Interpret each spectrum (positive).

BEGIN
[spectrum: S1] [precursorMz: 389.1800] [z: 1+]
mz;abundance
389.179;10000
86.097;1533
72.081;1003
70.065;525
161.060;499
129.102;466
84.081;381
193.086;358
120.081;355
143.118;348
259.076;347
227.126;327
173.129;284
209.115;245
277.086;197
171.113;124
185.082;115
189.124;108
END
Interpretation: Small ions: 143.118 C7H15N2O+, 129.102 C6H13N2O+, 120.081 C8H10N+, 86.097 C5H12N+, 84.081 C5H10N+, 72.081 C4H10N+, 70.065 C4H8N+. No formula scored well. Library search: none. Eluted at 96 s.

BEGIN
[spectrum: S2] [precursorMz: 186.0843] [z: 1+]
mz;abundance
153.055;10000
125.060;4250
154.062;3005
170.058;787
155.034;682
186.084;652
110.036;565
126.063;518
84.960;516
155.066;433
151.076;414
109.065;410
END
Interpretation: [M+H]+ of C9H12O4; probably 3,4,5-Trimethoxyphenol, COc1cc(O)cc(OC)c1OC or a near isomer. Likely class: Phenols. What was isolated is the M+1 isotope of that ion. Eluted at 97 s.

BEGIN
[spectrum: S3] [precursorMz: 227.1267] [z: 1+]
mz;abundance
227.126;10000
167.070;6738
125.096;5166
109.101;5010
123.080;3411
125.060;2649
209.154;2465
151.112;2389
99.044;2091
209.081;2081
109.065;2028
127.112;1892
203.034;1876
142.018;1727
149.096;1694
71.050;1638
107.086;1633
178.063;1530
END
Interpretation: Small ions: 149.096 C10H13O+, 109.101 C8H13+, 109.065 C7H9O+, 107.086 C8H11+, 71.050 C4H7O+. No formula scored well. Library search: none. Eluted at 99 s.

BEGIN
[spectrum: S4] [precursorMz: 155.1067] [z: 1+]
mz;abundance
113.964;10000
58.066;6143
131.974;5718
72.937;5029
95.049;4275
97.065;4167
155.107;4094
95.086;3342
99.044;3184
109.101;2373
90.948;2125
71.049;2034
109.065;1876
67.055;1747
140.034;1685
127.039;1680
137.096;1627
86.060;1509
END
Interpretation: Likely formula C9H14O2 ([M+H]+, ion C9H15O2+). Some main peaks are unassigned, so the spectrum may be mixed. Eluted at 99 s.

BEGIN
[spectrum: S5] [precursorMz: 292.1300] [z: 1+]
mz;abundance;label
188.071;10000;C11H10NO2+ (loss of C3H8N2O2)
139.039;4958;C7H7O3+ (loss of C7H11N3O)
205.097;4585;C11H13N2O2+ (loss of C3H5NO2)
123.044;2595;C7H7O2+ (loss of C7H11N3O2)
60.045;1833;C2H6NO+
292.128;1791;C14H18N3O4+ (precursor)
146.060;1368;C9H8NO+ (loss of C5H10N2O3)
132.081;1138;C9H10N+ (loss of C5H8N2O4)
70.065;1088;C4H8N+
246.123;1050;C13H16N3O2+ (loss of CH2O2)
115.050;919;C4H7N2O2+ (loss of C10H11NO2)
147.044;885;C9H7O2+ (loss of C5H11N3O2)
130.065;723;C9H8N+ (loss of C5H10N2O4)
140.042;682;
165.055;681;C9H9O3+ (loss of C5H9N3O)
86.097;632;C5H12N+
129.102;615;C6H13N2O+ (loss of C8H5NO3)
120.081;603;C8H10N+ (loss of C6H8N2O4)
END
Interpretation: [M+H]+ of C14H17N3O4; probably NC(CO)C(=O)NC(Cc1c[nH]c2ccccc12)C(=O)O or a near isomer. Likely class: Carboxylic acids and derivatives. Eluted at 99 s.
Possible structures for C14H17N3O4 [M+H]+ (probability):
NC(CO)C(=O)NC(Cc1c[nH]c2ccccc12)C(=O)O, p=0.74
not listed, p=0.26

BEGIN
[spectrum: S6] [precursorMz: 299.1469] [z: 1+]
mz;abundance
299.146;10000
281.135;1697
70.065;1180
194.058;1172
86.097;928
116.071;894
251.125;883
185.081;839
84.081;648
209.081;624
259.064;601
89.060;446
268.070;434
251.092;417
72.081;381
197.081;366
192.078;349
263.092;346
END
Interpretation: Small ions: 116.071 C5H10NO2+, 89.060 C4H9O2+, 86.097 C5H12N+, 84.081 C5H10N+, 72.081 C4H10N+, 70.065 C4H8N+. No formula scored well. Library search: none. Eluted at 100 s.

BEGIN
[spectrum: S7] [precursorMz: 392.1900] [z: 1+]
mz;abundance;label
213.112;10000;C11H17O4+ (loss of C6H13NO5)
149.023;6865;C8H5O3+
167.070;6226;C9H11O3+
195.102;3630;C11H15O3+ (loss of C6H15NO6)
163.076;3364;C10H11O2+
185.081;2576;C9H13O4+
91.054;1322;C7H7+
70.066;1227;
129.102;1148;
71.086;1144;C5H11+
107.049;994;C7H7O+
137.060;954;C8H9O2+
86.097;911;
259.075;840;
150.027;828;
153.055;793;C8H9O3+
167.034;787;C8H7O4+
120.081;717;
END
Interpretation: [M+NH4]+ of C17H26O9; a weak lead is Dihydrosyringin, COc1cc(CCCO)cc(OC)c1OC1OC(CO)C(O)C(O)C1O or something close to it. Eluted at 103 s.
Possible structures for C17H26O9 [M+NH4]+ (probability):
Dihydrosyringin, COc1cc(CCCO)cc(OC)c1OC1OC(CO)C(O)C(O)C1O, p=0.34
not listed, p=0.66

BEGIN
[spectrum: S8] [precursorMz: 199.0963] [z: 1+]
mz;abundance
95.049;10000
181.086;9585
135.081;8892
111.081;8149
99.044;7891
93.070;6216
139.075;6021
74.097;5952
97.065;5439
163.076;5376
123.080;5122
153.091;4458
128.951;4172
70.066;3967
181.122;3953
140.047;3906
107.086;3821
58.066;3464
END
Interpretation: Losses from the precursor: H2O to 181.086, 2 H2O to 163.076, C2H4O2 to 139.075, CH2O2 + H2O to 135.081. Small ions: 107.086 C8H11+, 93.070 C7H9+, 70.066 C4H8N+, 58.066 C3H8N+. No formula scored well. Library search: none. Eluted at 103 s.

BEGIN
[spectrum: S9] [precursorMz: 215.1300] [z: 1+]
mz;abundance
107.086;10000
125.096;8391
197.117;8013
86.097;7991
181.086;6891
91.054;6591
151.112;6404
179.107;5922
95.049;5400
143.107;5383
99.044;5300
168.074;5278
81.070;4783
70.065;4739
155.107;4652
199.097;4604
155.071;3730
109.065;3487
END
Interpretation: Small ions: 155.071 C8H11O3+, 109.065 C7H9O+, 107.086 C8H11+, 86.097 C5H12N+, 81.070 C6H9+, 70.065 C4H8N+. No formula scored well. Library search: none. Eluted at 103 s.

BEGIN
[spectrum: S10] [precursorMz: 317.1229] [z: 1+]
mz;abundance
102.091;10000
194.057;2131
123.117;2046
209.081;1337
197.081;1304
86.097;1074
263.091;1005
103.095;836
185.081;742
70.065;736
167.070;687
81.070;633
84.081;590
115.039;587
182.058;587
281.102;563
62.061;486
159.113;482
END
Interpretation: Losses from the precursor: 3 H2O to 263.091. Small ions: 123.117 C9H15+, 115.039 C5H7O3+, 86.097 C5H12N+, 84.081 C5H10N+, 81.070 C6H9+, 70.065 C4H8N+. No formula scored well. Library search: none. Eluted at 104 s.

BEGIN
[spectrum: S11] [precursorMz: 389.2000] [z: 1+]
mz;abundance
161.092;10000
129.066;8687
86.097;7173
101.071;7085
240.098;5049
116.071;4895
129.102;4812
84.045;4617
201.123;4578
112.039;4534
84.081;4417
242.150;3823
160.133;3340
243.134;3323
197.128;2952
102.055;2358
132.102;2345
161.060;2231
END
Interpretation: Small ions: 161.092 C6H13N2O3+, 160.133 C8H18NO2+, 132.102 C6H14NO2+, 129.066 C5H9N2O2+, 116.071 C5H10NO2+, 112.039 C5H6NO2+, 102.055 C4H8NO2+, 101.071 C4H9N2O+, 86.097 C5H12N+, 84.081 C5H10N+, 84.045 C4H6NO+. No formula scored well. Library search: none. Eluted at 105 s.

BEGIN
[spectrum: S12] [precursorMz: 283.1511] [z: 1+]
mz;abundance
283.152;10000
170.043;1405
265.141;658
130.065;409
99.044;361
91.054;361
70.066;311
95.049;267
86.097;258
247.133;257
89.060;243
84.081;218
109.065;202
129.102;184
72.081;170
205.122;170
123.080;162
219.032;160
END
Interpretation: Losses from the precursor: H2O to 265.141. Small ions: 130.065 C9H8N+, 99.044 C5H7O2+, 91.054 C7H7+, 89.060 C4H9O2+, 86.097 C5H12N+, 84.081 C5H10N+, 72.081 C4H10N+, 70.066 C4H8N+. No formula scored well. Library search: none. Eluted at 107 s.

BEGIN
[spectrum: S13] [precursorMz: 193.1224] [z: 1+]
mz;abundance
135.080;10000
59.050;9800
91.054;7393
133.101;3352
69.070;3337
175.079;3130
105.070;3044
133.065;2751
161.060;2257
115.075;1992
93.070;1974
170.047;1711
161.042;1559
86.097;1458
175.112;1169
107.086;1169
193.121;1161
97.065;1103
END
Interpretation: Losses from the precursor: H2O to 175.112, C6H6 to 115.075. Small ions: 107.086 C8H11+, 105.070 C8H9+, 93.070 C7H9+, 91.054 C7H7+, 86.097 C5H12N+, 69.070 C5H9+, 59.050 C3H7O+. No formula scored well. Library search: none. Eluted at 107 s.

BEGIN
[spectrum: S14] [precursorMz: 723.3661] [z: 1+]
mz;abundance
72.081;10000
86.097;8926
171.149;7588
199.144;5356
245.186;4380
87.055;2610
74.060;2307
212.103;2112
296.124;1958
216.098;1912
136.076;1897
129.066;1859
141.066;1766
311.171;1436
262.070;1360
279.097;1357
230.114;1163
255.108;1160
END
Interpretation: Small ions: 141.066 C6H9N2O2+, 129.066 C5H9N2O2+, 87.055 C3H7N2O+, 86.097 C5H12N+, 74.060 C3H8NO+, 72.081 C4H10N+. Formula candidates: C31H55N4O15+, score 0.08. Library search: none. Eluted at 108 s.

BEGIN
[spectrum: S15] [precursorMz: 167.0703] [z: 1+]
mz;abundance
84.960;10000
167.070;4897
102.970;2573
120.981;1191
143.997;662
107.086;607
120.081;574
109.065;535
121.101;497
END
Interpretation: Likely formula C9H10O3 ([M+H]+, ion C9H11O3+). Some main peaks are unassigned, so the spectrum may be mixed. Eluted at 109 s.

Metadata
Species: Homo sapiens
Acquired on: Q Exactive
Preparation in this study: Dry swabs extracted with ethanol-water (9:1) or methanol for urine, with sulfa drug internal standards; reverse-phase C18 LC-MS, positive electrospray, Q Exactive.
Material: vagina
Clinical group: healthy
Extract: ethanol-water (9:1)
Method: C18 positive ESI, Q Exactive
Title: Amerindians UrbanizationGradient
